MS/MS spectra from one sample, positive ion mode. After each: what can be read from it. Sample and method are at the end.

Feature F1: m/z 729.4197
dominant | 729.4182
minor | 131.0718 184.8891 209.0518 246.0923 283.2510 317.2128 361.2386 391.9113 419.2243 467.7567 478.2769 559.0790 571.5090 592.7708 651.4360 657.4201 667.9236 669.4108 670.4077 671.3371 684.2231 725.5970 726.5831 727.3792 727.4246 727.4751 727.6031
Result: Ion formula C36H66KO12+; adduct and structure open. This ion alone may not settle the call. Eluted at 14.0 min.

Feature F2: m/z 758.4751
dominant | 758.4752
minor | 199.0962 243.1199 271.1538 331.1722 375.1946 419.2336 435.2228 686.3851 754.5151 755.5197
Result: Ion formula C32H72NO18+; adduct and structure open. This ion alone may not settle the call. Eluted at 14.0 min.

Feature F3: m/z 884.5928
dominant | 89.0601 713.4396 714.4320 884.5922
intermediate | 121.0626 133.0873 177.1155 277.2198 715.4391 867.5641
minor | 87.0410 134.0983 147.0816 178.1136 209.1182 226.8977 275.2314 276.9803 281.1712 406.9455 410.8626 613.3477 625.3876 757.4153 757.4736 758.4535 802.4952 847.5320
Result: Neutral losses: NH3 to 867.5641. Low-mass fragments fit 89.0601 C4H9O2+. Eluted at 14.0 min.

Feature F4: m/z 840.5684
dominant | 840.5670 [C42H82NO15+ precursor]
intermediate | 89.0602 [C4H9O2+] 133.0839 [C6H13O3+] 233.1888 277.2107 669.4125 670.4167 823.5350 [C42H79O15+ (NH3 lost)]
minor | 87.0414 119.0489 [C8H7O+] 121.0642 [C8H9O+] 131.0696 [C6H11O3+] 132.0837 165.0885 169.0831 176.0294 177.1140 221.1372 [C10H21O5+] 243.1173 [C19H15+] 278.2180 303.1375 [C21H19O2+] 473.8439 634.7883 671.4326 713.4484 714.4485 757.4482 824.5693
Result: Tentative composition C42H82NO15+. Confidence 0.58. Eluted at 14.0 min.
Candidates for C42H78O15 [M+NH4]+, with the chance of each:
- Triton X-100.14, CC(C)(C)CC(C)(C)c1ccc(OCCOCCOCCOCCOCCOCCOCCOCCOCCOCCOCCOCCOCCOCCO)cc1 (8%)
- CCCCCCCCc1ccc(OCCOCCOCCOCCOCCOCCOCCOCCOCCOCCOCCOCCOCCOCCO)cc1 (6%)
- not listed (86%)

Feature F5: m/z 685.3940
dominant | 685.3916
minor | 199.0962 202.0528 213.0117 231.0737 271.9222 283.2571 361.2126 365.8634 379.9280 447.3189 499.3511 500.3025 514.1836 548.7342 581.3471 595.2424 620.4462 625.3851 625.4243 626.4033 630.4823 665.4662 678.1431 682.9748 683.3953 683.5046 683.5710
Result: Ion formula C34H62KO11+; adduct and structure open. This ion alone may not settle the call. Eluted at 14.0 min.

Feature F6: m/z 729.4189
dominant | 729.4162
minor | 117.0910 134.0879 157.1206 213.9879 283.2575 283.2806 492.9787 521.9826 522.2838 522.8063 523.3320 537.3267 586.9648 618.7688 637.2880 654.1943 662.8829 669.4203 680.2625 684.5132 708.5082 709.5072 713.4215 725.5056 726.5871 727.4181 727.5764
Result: Ion formula C36H66KO12+; adduct and structure open. This ion alone may not settle the call. Eluted at 14.0 min.

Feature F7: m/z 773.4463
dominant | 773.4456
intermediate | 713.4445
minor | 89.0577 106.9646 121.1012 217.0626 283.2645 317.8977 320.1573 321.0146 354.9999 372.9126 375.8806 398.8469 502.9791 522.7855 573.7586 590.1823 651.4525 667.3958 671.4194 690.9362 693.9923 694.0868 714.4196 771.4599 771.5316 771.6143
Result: Tentative composition C41H66NaO12+. A better scan would help confirm this. Eluted at 14.0 min.

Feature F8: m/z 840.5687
dominant | 89.0586 [C4H9O2+] 669.4162 840.5679 [C42H82NO15+ precursor]
intermediate | 121.0676 133.0848 [C6H13O3+] 233.1902 277.2186 670.4246 713.4350 [C34H65O15+] 746.2034 823.5424 [C42H79O15+ (NH3 lost)]
minor | 85.9976 88.0437 135.1181 147.0873 156.0742 177.1120 [C8H17O4+] 199.0942 [C10H15O4+] 211.1300 248.2104 259.1995 263.1532 278.2304 [C14H32NO4+] 331.1788 566.8676 671.3493 671.4013 773.4247
Result: Ion formula C42H82NO15+; adduct and structure open. A better scan would help confirm this. Confidence 0.91. Eluted at 14.0 min.

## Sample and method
Sample origin: Citrus sinensis
Mass spectrometer: maXis 4G
Material: leaf
Extract: ethanol (100%)
Study: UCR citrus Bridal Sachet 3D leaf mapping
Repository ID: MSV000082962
